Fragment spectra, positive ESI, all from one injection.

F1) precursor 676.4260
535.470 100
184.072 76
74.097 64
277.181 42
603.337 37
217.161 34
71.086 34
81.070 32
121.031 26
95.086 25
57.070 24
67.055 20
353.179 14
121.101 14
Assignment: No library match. Formula: undetermined. Low-mass fragments fit 95.086 C7H11+, 81.070 C6H9+, 74.097 C4H12N+, 71.086 C5H11+, 67.055 C5H7+. Observed at 19.6 min.

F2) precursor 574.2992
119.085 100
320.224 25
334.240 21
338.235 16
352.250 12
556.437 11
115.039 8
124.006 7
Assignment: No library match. Ranked ion formulas (unconfirmed): C28H48NO9S+ (85% of fragment height). Low-mass fragments fit 119.085 C9H11+, 115.039 C5H7O3+. Observed at 19.9 min.

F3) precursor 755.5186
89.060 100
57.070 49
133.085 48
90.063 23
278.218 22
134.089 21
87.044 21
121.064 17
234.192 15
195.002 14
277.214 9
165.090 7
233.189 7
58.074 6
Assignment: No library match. Formula: undetermined. Low-mass fragments fit 133.085 C6H13O3+, 89.060 C4H9O2+, 87.044 C4H7O2+. Observed at 19.9 min.

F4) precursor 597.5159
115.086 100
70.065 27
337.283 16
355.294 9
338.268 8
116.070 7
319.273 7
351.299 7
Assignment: Assigned ions: 115.086 C5H11N2O+, 70.065 C4H8N+. Likely formula C35H68N2O5 ([M+H]+, ion C35H69N2O5+). Class: Carboxylic acids and derivatives. (p = 1.00). Observed at 19.9 min.
Possible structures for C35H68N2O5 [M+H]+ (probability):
- CCCCCCCCCCCCC(CC(=O)NC(CCCN)C(=O)O)OC(=O)CCCCCCCCCCCC(C)C (in silico): 0.10
- CC(C)CCCCCCCCCCCC(=O)OC(CCCCCCCCCC(C)C)CC(=O)NC(CCCN)C(=O)O (in silico): 0.05
- CCCCCCCCCCCCCCC(=O)OC(CCCCCCC)CCCCCCC(=O)NC(CCCN)C(=O)O: 0.03
- 5-amino-2-(9-undecanoyloxynonadecanoylamino)pentanoic acid, CCCCCCCCCCC(=O)OC(CCCCCCCCCC)CCCCCCCC(=O)NC(CCCN)C(=O)O: 0.03
- something else: 0.79

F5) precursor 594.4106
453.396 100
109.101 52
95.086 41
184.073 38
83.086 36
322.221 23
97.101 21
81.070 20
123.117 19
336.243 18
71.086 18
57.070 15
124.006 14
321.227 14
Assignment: Fragments: 184.073 C5H15NO4P+, 109.101 C8H13+, 97.101 C7H13+, 95.086 C7H11+, 83.086 C6H11+, 81.070 C6H9+. The ion is C30H61NO8P+. Class: Glycerophospholipids. (p = 0.99). Observed at 20.0 min.

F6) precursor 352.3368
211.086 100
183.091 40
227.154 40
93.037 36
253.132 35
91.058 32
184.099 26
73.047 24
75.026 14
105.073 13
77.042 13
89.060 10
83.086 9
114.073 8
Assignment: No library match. Formula: undetermined. Low-mass fragments fit 89.060 C4H9O2+. Observed at 20.2 min.

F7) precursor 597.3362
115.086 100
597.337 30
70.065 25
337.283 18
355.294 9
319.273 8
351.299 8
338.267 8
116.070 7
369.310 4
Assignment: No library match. Formula: undetermined. Low-mass fragments fit 116.070 C5H10NO2+, 115.086 C5H11N2O+, 70.065 C4H8N+. Observed at 20.2 min.

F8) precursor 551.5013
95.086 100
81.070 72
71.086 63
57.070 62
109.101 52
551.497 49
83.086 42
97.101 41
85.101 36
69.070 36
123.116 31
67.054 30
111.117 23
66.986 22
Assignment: Main product ions: 95.086 C7H11+, 81.070 C6H9+, 71.086 C5H11+, 57.070 C4H9+. Best ion formula, uncertain: C35H67O4+. Observed at 20.2 min.

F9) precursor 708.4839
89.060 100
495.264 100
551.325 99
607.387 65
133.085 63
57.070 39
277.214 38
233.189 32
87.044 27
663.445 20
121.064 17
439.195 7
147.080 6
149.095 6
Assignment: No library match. Ranked ion formulas (unconfirmed): C34H71NNaO12+ (78% of fragment height). Low-mass fragments fit 89.060 C4H9O2+, 87.044 C4H7O2+. Observed at 20.4 min.

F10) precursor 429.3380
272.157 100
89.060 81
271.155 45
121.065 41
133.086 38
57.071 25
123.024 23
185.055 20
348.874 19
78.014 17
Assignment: The ion is C24H46NO5+. What was isolated is the M+1 isotope of that ion. Observed at 20.6 min.

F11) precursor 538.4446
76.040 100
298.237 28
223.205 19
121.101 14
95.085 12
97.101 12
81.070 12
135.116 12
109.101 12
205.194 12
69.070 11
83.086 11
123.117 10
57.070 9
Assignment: Peaks explained: 298.237 C17H32NO3+, 223.205 C15H27O+, 76.040 C2H6NO2+. Tentatively CCCCCC=CCCCCCCCC(=O)OC(CCCCCCC)CCCCCCC(=O)NCC(=O)O or a related isomer (C32H59NO5, [M+H]+). Class: Carboxylic acids and derivatives. (p = 0.51). Observed at 20.8 min.

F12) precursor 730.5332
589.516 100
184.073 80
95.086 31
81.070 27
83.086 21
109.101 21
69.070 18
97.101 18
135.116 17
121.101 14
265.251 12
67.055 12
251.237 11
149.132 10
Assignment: Fragment formulas: 184.073 C5H15NO4P+, 95.086 C7H11+. The ion is C40H77NO8P+. Class: Glycerophospholipids. (p = 1.00). Observed at 21.1 min.

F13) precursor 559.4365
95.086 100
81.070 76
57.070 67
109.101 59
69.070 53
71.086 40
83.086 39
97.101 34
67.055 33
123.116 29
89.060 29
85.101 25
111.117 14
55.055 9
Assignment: Best ion formula, uncertain: C32H63O5S+. This ion alone may not settle the call. (p = 0.86). Observed at 21.3 min.

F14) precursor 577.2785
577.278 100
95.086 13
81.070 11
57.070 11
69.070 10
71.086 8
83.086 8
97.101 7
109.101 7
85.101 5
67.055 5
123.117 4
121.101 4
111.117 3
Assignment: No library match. Formula: undetermined. Low-mass fragments fit 95.086 C7H11+, 83.086 C6H11+, 81.070 C6H9+, 71.086 C5H11+, 69.070 C5H9+. Observed at 21.7 min.

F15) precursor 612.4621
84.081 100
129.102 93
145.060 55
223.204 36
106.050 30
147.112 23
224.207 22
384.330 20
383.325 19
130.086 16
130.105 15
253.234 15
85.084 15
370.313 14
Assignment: Tentatively CCCCC=CCCCCCCCC(=O)OC(CCCCCCC)CCCCCCC(=O)NCC(=O)NC(CO)C(=O)O or a related isomer (C34H62N2O7, [M+H]+). Class: Carboxylic acids and derivatives. What was isolated is the M+1 isotope of that ion. (p = 0.51). Observed at 22.0 min.

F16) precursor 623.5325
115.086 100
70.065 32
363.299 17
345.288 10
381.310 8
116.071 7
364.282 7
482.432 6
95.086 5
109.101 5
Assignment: Assigned ions: 115.086 C5H11N2O+, 70.065 C4H8N+. Likely formula C37H70N2O5 ([M+H]+, ion C37H71N2O5+). Class: Carboxylic acids and derivatives. (p = 0.99). Observed at 22.1 min.
Possible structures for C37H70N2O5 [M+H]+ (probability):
- CCCCCCCC=CC(CCCCCCC(=O)NC(CCCN)C(=O)O)OC(=O)CCCCCCCCCCCCCC: 0.16
- CCCCCCC=CCCCCCCCC(=O)OC(CCCCCCCC)CCCCCCC(=O)NC(CCCN)C(=O)O: 0.06
- CCCCCCCCC=CCCCC(CCCCCCCC(=O)NC(CCCN)C(=O)O)OC(=O)CCCCCCCCC: 0.05
- something else: 0.73

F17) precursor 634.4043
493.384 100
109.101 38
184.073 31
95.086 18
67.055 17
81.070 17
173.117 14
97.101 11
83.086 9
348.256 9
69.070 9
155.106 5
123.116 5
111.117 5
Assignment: Fragments: 184.073 C5H15NO4P+, 109.101 C8H13+. The ion is C32H61NO9P+. Class: Glycerophospholipids. (p = 0.96). Observed at 22.3 min.

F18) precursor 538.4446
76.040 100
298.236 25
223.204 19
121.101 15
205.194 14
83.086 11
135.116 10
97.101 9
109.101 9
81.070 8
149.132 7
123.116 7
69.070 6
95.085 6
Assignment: Main product ions: 298.236 C17H32NO3+, 223.204 C15H27O+, 76.040 C2H6NO2+. Tentatively CCCCCC=CCCCCCCCC(=O)OC(CCCCCCC)CCCCCCC(=O)NCC(=O)O or a related isomer (C32H59NO5, [M+H]+). Class: Carboxylic acids and derivatives. (p = 0.51). Observed at 22.4 min.

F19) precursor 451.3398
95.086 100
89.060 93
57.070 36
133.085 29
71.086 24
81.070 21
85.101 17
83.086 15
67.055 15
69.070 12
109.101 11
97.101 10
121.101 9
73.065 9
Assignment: The ion is C27H47O5+. This scan alone may not settle the call. (p = 0.94). Observed at 22.6 min.

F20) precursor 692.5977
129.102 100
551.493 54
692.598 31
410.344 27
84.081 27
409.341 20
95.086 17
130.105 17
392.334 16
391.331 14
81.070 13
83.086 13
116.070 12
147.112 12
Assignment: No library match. Formula: undetermined. Low-mass fragments fit 129.102 C6H13N2O+, 95.086 C7H11+, 84.081 C5H10N+, 83.086 C6H11+, 81.070 C6H9+. Observed at 22.7 min.

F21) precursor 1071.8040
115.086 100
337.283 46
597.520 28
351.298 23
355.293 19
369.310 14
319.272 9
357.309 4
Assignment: Assigned ions: 597.520 C35H69N2O5+, 369.310 C21H41N2O3+, 357.309 C20H41N2O3+, 115.086 C5H11N2O+. Tentatively CCC=CCC=CCC=CCC=CCC=CCCCCCCCCCC(=O)OCC(COP(=O)(O)OCCNC(=O)CCCCCCCC=CCC=CCC=CCC)OC(=O)CCCCCCCCCCCCC or a related isomer (C63H108NO9P, [M+NH4]+). (p = 0.50). Observed at 22.8 min.

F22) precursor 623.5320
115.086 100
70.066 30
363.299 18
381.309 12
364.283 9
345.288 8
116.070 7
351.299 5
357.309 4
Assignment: Fragments: 381.309 C22H41N2O3+, 363.299 C22H39N2O2+, 115.086 C5H11N2O+, 70.066 C4H8N+. Likely formula C37H70N2O5 ([M+H]+, ion C37H71N2O5+). Class: Carboxylic acids and derivatives. (p = 0.99). Observed at 22.8 min.
Possible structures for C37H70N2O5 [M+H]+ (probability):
- CCCCCCCC=CC(CCCCCCC(=O)NC(CCCN)C(=O)O)OC(=O)CCCCCCCCCCCCCC: 0.16
- CCCCCCC=CCCCCCCCC(=O)OC(CCCCCCCC)CCCCCCC(=O)NC(CCCN)C(=O)O: 0.06
- CCCCCCCCC=CCCCC(CCCCCCCC(=O)NC(CCCN)C(=O)O)OC(=O)CCCCCCCCC: 0.05
- something else: 0.73

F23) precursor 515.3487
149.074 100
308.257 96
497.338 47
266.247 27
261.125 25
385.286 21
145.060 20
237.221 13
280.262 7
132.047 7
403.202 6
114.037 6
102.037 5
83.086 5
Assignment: Likely formula C27H50N2O5S ([M+H]+, ion C27H51N2O5S+). Class: Fatty Acyls. This scan alone may not settle the call. (p = 0.80). Observed at 23.2 min.
Possible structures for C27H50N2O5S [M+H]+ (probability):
- CCCCCCC=CCCCCCCCC(=O)SCCNC(=O)CCNC(=O)C(O)C(C)(C)CO (in silico): 0.12
- something else: 0.88

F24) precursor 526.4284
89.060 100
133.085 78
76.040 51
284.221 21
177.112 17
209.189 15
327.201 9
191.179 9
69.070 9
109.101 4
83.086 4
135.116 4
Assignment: Peaks explained: 327.201 C14H31O8+, 284.221 C16H30NO3+, 209.189 C14H25O+, 191.179 C14H23+, 109.101 C8H13+, 69.070 C5H9+. Best ion formula, uncertain: C27H60NO8+. (p = 0.62). Observed at 23.2 min.

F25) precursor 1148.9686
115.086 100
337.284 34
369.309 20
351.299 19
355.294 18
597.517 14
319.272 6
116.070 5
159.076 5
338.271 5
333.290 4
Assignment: Likely formula C34H63NO5 ([2M+NH4]+, ion C68H130N3O10+). Class: Carboxylic acids and derivatives. This ion alone may not settle the call. (p = 0.82). Observed at 23.5 min.

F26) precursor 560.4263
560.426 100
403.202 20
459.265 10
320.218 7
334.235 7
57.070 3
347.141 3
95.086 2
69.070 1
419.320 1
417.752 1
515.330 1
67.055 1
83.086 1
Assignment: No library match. Formula: undetermined. Low-mass fragments fit 95.086 C7H11+, 57.070 C4H9+. Observed at 23.6 min.

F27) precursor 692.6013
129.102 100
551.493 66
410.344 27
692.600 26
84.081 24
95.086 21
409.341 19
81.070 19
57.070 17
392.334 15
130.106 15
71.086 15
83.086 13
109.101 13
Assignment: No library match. Formula: undetermined. Low-mass fragments fit 129.102 C6H13N2O+, 95.086 C7H11+, 84.081 C5H10N+, 81.070 C6H9+, 57.070 C4H9+. Observed at 23.6 min.

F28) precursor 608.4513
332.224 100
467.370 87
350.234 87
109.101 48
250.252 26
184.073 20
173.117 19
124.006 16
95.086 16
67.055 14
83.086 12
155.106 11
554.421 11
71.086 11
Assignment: Main product ions: 350.234 C17H36NO4S+, 332.224 C17H34NO3S+. Likely formula C32H65NO7S ([M+H]+, ion C32H66NO7S+). (p = 0.90). Observed at 23.7 min.
Possible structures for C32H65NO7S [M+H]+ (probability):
- RIF-1, CC(C)CCCCCCCCCCC(O)C(=O)NC(CS(=O)(=O)O)C(O)CC(O)CCCCCCCCCC(C)C: 0.21
- something else: 0.79

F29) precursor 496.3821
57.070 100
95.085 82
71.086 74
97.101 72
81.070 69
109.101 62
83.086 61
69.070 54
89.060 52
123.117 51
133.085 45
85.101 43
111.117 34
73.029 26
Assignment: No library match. Ranked ion formulas (unconfirmed): C25H54NO8+ (90% of fragment height). If right, neutral C25H50O8, [M+NH4]+. Under C25H54NO8+: peaks explained: 95.085 C7H11+, 57.070 C4H9+. Observed at 23.9 min.

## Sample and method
Sample origin: Maribacter dokdonensis
Mass spectrometer: Q Exactive Plus
Preparation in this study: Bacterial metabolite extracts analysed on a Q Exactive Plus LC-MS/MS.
Material: bacterial metabolite extract
Setting: Wadden Sea isolate
Study: microbeMASST submission MPI Bremen
Accession: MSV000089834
